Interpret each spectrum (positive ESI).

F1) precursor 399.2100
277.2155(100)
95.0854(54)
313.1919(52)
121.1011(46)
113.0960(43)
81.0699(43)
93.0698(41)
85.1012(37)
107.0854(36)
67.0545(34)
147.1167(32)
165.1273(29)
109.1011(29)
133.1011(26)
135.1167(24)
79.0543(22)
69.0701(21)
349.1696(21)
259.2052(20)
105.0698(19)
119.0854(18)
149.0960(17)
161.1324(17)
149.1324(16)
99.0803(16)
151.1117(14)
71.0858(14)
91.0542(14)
Formula candidates: C19H31N2O7+ (score 0.08, explains 96%). Low-mass fragments fit 165.1273 C11H17O+, 161.1324 C12H17+, 151.1117 C10H15O+, 149.1324 C11H17+, 149.0960 C10H13O+, 147.1167 C11H15+, 135.1167 C10H15+, 133.1011 C10H13+, 121.1011 C9H13+, 119.0854 C9H11+, 109.1011 C8H13+, 107.0854 C8H11+, 105.0698 C8H9+, 95.0854 C7H11+, 93.0698 C7H9+, 91.0542 C7H7+, 85.1012 C6H13+, 81.0699 C6H9+, 79.0543 C6H7+, 71.0858 C5H11+, 69.0701 C5H9+, 67.0545 C5H7+. Retention time: 4.6 min.

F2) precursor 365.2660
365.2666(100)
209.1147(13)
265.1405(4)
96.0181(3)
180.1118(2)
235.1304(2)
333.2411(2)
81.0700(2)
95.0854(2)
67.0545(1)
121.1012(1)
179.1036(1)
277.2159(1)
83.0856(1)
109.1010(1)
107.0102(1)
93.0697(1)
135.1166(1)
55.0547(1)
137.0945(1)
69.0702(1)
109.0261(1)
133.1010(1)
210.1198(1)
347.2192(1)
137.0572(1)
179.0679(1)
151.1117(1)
The ion is C22H37O4+. A better scan would help confirm this. Retention time: 4.7 min.

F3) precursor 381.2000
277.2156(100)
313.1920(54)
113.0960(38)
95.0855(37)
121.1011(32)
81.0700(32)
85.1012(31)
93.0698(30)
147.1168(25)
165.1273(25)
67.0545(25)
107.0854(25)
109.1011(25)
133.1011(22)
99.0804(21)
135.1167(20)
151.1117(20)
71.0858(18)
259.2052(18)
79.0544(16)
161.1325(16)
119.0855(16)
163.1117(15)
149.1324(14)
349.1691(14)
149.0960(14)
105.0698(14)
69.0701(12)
Formula candidates: C19H29N2O6+ (score 0.14, explains 100%). Low-mass fragments fit 163.1117 C11H15O+, 161.1325 C12H17+, 151.1117 C10H15O+, 149.1324 C11H17+, 149.0960 C10H13O+, 147.1168 C11H15+, 135.1167 C10H15+, 133.1011 C10H13+, 121.1011 C9H13+, 119.0855 C9H11+, 109.1011 C8H13+, 107.0854 C8H11+, 105.0698 C8H9+, 99.0804 C6H11O+, 95.0855 C7H11+, 93.0698 C7H9+, 85.1012 C6H13+, 81.0700 C6H9+, 79.0544 C6H7+, 71.0858 C5H11+, 69.0701 C5H9+, 67.0545 C5H7+. Retention time: 4.6 min.

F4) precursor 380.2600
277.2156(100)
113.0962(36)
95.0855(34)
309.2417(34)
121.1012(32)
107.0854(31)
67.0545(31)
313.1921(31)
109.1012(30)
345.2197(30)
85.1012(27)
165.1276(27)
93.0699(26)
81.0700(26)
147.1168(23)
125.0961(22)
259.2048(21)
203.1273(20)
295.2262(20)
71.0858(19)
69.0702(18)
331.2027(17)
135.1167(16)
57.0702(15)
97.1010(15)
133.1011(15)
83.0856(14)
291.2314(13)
Ion formula probably C25H34NO2+. A better scan would help confirm this. Retention time: 4.7 min.
Annotated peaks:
- 57.0702 = C4H9+
- 67.0545 = C5H7+
- 69.0702 = C5H9+
- 71.0858 = C5H11+
- 81.0700 = C6H9+
- 83.0856 = C6H11+
- 85.1012 = C6H13+
- 93.0699 = C7H9+
- 95.0855 = C7H11+
- 97.1010 = C7H13+
- 107.0854 = C8H11+
- 109.1012 = C8H13+
- 113.0962 = C7H13O+
- 121.1012 = C9H13+
- 125.0961 = C8H13O+
- 133.1011 = C10H13+
- 135.1167 = C10H15+
- 147.1168 = C11H15+
- 165.1276 = C11H17O+
- 259.2048 = C18H27O+ (loss of C7H7NO)
- 277.2156 = C18H29O2+ (loss of C7H5N)
- 291.2314 = C19H31O2+ (loss of C6H3N)
- 345.2197 = C25H29O+ (loss of H2O + NH3)

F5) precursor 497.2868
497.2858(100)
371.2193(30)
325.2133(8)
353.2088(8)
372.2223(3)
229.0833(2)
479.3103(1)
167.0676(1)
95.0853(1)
Ion C28H42NaO6+, likely [M+Na]+ of C28H42O6; structure open. Likely class: Prenol lipids. Retention time: 4.6 min.
Annotated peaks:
- 229.0833 = C12H14NaO3+
- 325.2133 = C20H30NaO2+ (loss of C8H12O4)
- 353.2088 = C21H30NaO3+ (loss of C7H12O3)
- 371.2193 = C21H32NaO4+ (loss of C7H10O2)
- 497.2858 = precursor

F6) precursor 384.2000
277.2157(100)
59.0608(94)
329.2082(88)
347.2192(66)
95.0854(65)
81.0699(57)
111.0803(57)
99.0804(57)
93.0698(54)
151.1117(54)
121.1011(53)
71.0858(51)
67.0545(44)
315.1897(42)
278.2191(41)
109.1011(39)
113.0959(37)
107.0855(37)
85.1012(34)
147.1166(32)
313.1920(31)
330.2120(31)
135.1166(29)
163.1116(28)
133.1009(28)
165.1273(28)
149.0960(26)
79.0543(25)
Low-mass fragments fit 151.1117 C10H15O+, 147.1166 C11H15+, 135.1166 C10H15+, 133.1009 C10H13+, 121.1011 C9H13+, 109.1011 C8H13+, 107.0855 C8H11+, 99.0804 C6H11O+, 95.0854 C7H11+, 93.0698 C7H9+, 85.1012 C6H13+, 81.0699 C6H9+, 79.0543 C6H7+, 71.0858 C5H11+, 67.0545 C5H7+, 59.0608 C2H7N2+. Retention time: 4.6 min.

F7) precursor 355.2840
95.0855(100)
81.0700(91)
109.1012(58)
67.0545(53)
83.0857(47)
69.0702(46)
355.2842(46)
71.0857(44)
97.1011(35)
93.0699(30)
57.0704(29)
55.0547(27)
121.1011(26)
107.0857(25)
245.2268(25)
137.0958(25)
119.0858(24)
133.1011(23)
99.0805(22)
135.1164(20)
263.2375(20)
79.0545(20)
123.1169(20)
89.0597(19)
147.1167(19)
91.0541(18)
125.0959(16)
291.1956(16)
Ion C21H39O4+, likely [M+H]+ of C21H38O4; structure open. Retention time: 4.6 min.
Annotated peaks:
- 55.0547 = C4H7+
- 57.0704 = C4H9+
- 67.0545 = C5H7+
- 69.0702 = C5H9+
- 71.0857 = C5H11+
- 79.0545 = C6H7+
- 81.0700 = C6H9+
- 83.0857 = C6H11+
- 91.0541 = C7H7+
- 93.0699 = C7H9+
- 95.0855 = C7H11+
- 97.1011 = C7H13+
- 99.0805 = C6H11O+
- 107.0857 = C8H11+
- 109.1012 = C8H13+
- 119.0858 = C9H11+
- 121.1011 = C9H13+
- 123.1169 = C9H15+
- 125.0959 = C8H13O+
- 133.1011 = C10H13+
- 135.1164 = C10H15+
- 137.0958 = C9H13O+
- 147.1167 = C11H15+
- 245.2268 = C18H29+ (loss of C3H10O4)
- 263.2375 = C18H31O+ (loss of C3H8O3)
- 355.2842 = precursor

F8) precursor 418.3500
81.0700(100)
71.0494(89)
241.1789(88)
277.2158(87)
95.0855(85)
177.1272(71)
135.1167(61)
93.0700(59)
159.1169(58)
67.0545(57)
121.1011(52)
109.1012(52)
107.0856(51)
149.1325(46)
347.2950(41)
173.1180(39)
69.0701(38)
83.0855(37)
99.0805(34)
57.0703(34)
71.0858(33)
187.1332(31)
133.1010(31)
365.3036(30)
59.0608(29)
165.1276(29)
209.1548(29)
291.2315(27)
Formula candidates: C23H48NO5+ (score 0.14, explains 88%). Low-mass fragments fit 173.1180 C9H17O3+, 165.1276 C11H17O+, 159.1169 C12H15+, 149.1325 C11H17+, 135.1167 C10H15+, 133.1010 C10H13+, 121.1011 C9H13+, 109.1012 C8H13+, 107.0856 C8H11+, 99.0805 C6H11O+, 95.0855 C7H11+, 93.0700 C7H9+, 83.0855 C6H11+, 81.0700 C6H9+, 71.0858 C5H11+, 71.0494 C4H7O+, 69.0701 C5H9+, 67.0545 C5H7+, 59.0608 C2H7N2+, 57.0703 C4H9+. Retention time: 4.7 min.

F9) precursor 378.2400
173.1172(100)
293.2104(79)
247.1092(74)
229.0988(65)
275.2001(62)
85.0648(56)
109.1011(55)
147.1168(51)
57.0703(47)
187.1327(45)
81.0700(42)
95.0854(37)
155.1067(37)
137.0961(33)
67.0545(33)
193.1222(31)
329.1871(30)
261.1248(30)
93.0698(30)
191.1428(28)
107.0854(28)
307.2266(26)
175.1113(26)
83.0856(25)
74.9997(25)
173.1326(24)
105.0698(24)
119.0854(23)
Formula candidates: C18H37NO5P+ (score 0.67, explains 94%). If right, neutral C18H36NO5P, [M+H]+. Under C18H37NO5P+: assigned ions: 329.1871 C17H30O4P+, 275.2001 C18H27O2+, 261.1248 C12H22O4P+, 247.1092 C11H20O4P+, 193.1222 C12H17O2+, 191.1428 C13H19O+, 175.1113 C12H15O+, 173.1326 C13H17+, 155.1067 C9H15O2+, 147.1168 C11H15+, 137.0961 C9H13O+, 119.0854 C9H11+, 109.1011 C8H13+, 107.0854 C8H11+, 105.0698 C8H9+, 95.0854 C7H11+, 93.0698 C7H9+, 85.0648 C5H9O+, 83.0856 C6H11+, 81.0700 C6H9+, 67.0545 C5H7+, 57.0703 C4H9+. Retention time: 4.6 min.

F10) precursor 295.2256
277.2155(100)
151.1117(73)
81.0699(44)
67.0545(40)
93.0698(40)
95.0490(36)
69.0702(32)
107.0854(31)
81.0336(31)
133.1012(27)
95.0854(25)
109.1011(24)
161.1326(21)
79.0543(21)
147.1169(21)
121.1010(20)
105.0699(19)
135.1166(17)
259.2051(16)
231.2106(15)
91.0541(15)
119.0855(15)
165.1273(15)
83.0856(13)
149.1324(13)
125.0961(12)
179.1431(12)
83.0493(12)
Tentatively the lipid FA 18:3;O (C18H30O3, [M+H]+). Retention time: 4.6 min.
Annotated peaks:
- 67.0545 = C5H7+
- 69.0702 = C5H9+
- 79.0543 = C6H7+
- 81.0336 = C5H5O+
- 81.0699 = C6H9+
- 83.0493 = C5H7O+
- 83.0856 = C6H11+
- 91.0541 = C7H7+
- 93.0698 = C7H9+
- 95.0490 = C6H7O+
- 95.0854 = C7H11+
- 105.0699 = C8H9+ (loss of C10H22O3)
- 107.0854 = C8H11+ (loss of C10H20O3)
- 109.1011 = C8H13+ (loss of C10H18O3)
- 119.0855 = C9H11+ (loss of C9H20O3)
- 121.1010 = C9H13+ (loss of C9H18O3)
- 125.0961 = C8H13O+ (loss of C10H18O2)
- 133.1012 = C10H13+ (loss of C8H18O3)
- 135.1166 = C10H15+ (loss of C8H16O3)
- 147.1169 = C11H15+ (loss of C7H16O3)
- 149.1324 = C11H17+ (loss of C7H14O3)
- 151.1117 = C10H15O+ (loss of C8H16O2)
- 161.1326 = C12H17+ (loss of C6H14O3)
- 165.1273 = C11H17O+ (loss of C7H14O2)
- 179.1431 = C12H19O+ (loss of C6H12O2)
- 231.2106 = C17H27+ (loss of CH2O2 + H2O)
- 259.2051 = C18H27O+ (loss of 2 H2O)
- 277.2155 = C18H29O2+ (loss of H2O)

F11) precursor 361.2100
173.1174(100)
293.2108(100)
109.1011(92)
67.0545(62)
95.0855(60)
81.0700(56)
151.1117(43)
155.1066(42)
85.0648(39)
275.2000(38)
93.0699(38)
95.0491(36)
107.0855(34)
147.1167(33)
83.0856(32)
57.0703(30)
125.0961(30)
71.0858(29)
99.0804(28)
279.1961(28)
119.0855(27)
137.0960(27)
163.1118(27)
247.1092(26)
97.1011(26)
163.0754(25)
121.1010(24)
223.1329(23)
Formula candidates: C20H29N2O4+ (score 0.15, explains 100%). Low-mass fragments fit 173.1174 C9H17O3+, 163.1118 C11H15O+, 151.1117 C10H15O+, 147.1167 C11H15+, 137.0960 C9H13O+, 125.0961 C8H13O+, 121.1010 C9H13+, 119.0855 C9H11+, 109.1011 C8H13+, 107.0855 C8H11+, 99.0804 C6H11O+, 97.1011 C7H13+, 95.0855 C7H11+, 95.0491 C6H7O+, 93.0699 C7H9+, 85.0648 C5H9O+, 83.0856 C6H11+, 81.0700 C6H9+, 71.0858 C5H11+, 67.0545 C5H7+, 57.0703 C4H9+. Retention time: 4.6 min.

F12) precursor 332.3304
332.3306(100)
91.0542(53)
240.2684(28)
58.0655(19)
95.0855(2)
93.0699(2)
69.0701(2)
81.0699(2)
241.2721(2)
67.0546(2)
[M]+ of C23H42N; probably Benzyl-dimethyl-tetradecylammonium, CCCCCCCCCCCCCC[N+](C)(C)Cc1ccccc1 or a near isomer. Likely class: Benzene and substituted derivatives. Retention time: 4.8 min.
Annotated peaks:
- 58.0655 = C3H8N+
- 69.0701 = C5H9+
- 81.0699 = C6H9+
- 91.0542 = C7H7+
- 93.0699 = C7H9+
- 95.0855 = C7H11+
- 240.2684 = C16H34N+ (loss of C7H8)
- 332.3306 = precursor
Ranked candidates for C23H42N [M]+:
- 0.85 Benzyl-dimethyl-tetradecylammonium, CCCCCCCCCCCCCC[N+](C)(C)Cc1ccccc1
- 0.15 none of these

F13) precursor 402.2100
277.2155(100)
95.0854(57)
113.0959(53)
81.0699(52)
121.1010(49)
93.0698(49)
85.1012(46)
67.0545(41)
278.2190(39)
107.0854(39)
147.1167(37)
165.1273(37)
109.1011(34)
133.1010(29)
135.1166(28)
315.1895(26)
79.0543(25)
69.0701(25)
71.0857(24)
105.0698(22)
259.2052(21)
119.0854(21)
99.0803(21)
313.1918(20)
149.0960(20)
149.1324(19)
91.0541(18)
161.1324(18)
Formula candidates: C19H32NO8+ (score 0.23, explains 91%); C23H32NO3S+ (score 0.16, explains 91%). Low-mass fragments fit 161.1324 C12H17+, 149.1324 C11H17+, 149.0960 C10H13O+, 147.1167 C11H15+, 135.1166 C10H15+, 133.1010 C10H13+, 121.1010 C9H13+, 119.0854 C9H11+, 109.1011 C8H13+, 107.0854 C8H11+, 105.0698 C8H9+, 95.0854 C7H11+, 93.0698 C7H9+, 91.0541 C7H7+, 85.1012 C6H13+, 81.0699 C6H9+, 79.0543 C6H7+, 71.0857 C5H11+, 69.0701 C5H9+, 67.0545 C5H7+. Commonly read as 91.0541 (benzyl or tropylium), though other structures fit. Retention time: 4.6 min.

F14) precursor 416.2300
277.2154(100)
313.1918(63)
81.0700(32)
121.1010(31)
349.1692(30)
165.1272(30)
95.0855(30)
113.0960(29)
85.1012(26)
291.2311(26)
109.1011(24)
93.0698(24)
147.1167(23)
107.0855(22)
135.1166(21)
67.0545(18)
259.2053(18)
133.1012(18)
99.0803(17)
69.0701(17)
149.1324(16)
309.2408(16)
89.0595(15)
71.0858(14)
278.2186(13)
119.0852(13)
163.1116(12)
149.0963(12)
Low-mass fragments fit 149.1324 C11H17+, 149.0963 C10H13O+, 147.1167 C11H15+, 135.1166 C10H15+, 133.1012 C10H13+, 121.1010 C9H13+, 119.0852 C9H11+, 109.1011 C8H13+, 107.0855 C8H11+, 95.0855 C7H11+, 93.0698 C7H9+, 89.0595 C4H9O2+, 85.1012 C6H13+, 81.0700 C6H9+, 71.0858 C5H11+, 69.0701 C5H9+, 67.0545 C5H7+. Retention time: 4.6 min.

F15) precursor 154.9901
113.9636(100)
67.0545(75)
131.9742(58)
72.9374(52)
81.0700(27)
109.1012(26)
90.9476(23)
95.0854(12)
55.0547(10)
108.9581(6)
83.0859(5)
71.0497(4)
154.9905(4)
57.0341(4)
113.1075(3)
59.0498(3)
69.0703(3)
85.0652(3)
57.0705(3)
Probably not a sample metabolite as such: iron adduct ion, FeC4H7N2O+. Retention time: 4.7 min.

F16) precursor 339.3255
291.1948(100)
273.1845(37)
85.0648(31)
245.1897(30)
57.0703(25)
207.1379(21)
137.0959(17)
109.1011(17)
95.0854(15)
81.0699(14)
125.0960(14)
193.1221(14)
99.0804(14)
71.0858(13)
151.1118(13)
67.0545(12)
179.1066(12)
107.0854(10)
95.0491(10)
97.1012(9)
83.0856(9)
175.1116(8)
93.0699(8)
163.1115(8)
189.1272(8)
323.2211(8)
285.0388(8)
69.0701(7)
Ion C22H43O2+, likely [M+H]+ of C22H42O2; structure open. Some main peaks are unassigned, so the spectrum may be mixed. Retention time: 4.6 min.

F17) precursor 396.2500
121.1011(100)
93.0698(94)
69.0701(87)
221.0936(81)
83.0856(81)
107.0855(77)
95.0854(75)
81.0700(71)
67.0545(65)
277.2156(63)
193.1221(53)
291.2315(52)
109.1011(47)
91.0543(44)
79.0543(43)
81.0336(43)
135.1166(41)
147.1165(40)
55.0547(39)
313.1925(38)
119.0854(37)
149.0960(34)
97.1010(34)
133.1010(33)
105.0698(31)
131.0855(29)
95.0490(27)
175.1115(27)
Formula candidates: C18H39NO6P+ (score 0.36, explains 100%). Low-mass fragments fit 149.0960 C10H13O+, 147.1165 C11H15+, 135.1166 C10H15+, 133.1010 C10H13+, 131.0855 C10H11+, 121.1011 C9H13+, 119.0854 C9H11+, 109.1011 C8H13+, 107.0855 C8H11+, 105.0698 C8H9+, 97.1010 C7H13+, 95.0854 C7H11+, 93.0698 C7H9+, 91.0543 C7H7+, 83.0856 C6H11+, 81.0700 C6H9+, 81.0336 C5H5O+, 79.0543 C6H7+, 69.0701 C5H9+, 67.0545 C5H7+, 55.0547 C4H7+. Commonly read as 91.0543 (benzyl or tropylium), though other structures fit. Retention time: 4.5 min.

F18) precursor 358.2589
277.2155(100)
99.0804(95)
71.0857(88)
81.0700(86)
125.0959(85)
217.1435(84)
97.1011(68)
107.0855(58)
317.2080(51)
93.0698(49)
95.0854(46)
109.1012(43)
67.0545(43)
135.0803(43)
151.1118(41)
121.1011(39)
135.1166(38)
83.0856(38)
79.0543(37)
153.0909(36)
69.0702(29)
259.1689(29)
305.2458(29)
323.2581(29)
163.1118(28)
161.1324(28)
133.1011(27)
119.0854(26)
Ion C19H36NO5+, likely [M+NH4]+ of C19H32O5; structure open. Retention time: 4.5 min.
Annotated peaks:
- 67.0545 = C5H7+
- 69.0702 = C5H9+
- 71.0857 = C5H11+
- 79.0543 = C6H7+
- 81.0700 = C6H9+
- 83.0856 = C6H11+
- 93.0698 = C7H9+
- 95.0854 = C7H11+
- 97.1011 = C7H13+
- 99.0804 = C6H11O+
- 107.0855 = C8H11+
- 109.1012 = C8H13+
- 119.0854 = C9H11+
- 121.1011 = C9H13+
- 125.0959 = C8H13O+
- 133.1011 = C10H13+
- 135.0803 = C9H11O+
- 135.1166 = C10H15+
- 151.1118 = C10H15O+
- 153.0909 = C9H13O2+
- 161.1324 = C12H17+ (loss of C7H19NO5)
- 163.1118 = C11H15O+ (loss of C8H21NO4)
- 217.1435 = C11H21O4+ (loss of C8H15NO)
- 259.1689 = C17H23O2+ (loss of C2H13NO3)
- 277.2155 = C18H29O2+ (loss of CH7NO3)

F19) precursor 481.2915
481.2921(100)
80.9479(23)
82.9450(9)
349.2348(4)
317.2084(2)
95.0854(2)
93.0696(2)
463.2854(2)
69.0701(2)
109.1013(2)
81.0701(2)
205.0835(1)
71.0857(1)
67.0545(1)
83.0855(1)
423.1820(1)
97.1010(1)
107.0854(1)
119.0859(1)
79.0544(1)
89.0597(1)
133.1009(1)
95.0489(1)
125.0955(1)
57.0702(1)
The ion is C28H42NaO5+. Another ion of the same compound would help confirm this. Retention time: 4.6 min.

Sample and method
Source given for the study: environmental samples
Acquired on: Q Exactive
Preparation in this study: C18 reversed-phase UHPLC on a Thermo Q Exactive, positive-mode data-dependent LC-MS/MS.
Method: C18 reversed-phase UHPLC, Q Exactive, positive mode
Study: EMP 500 Metabolomics
Tags: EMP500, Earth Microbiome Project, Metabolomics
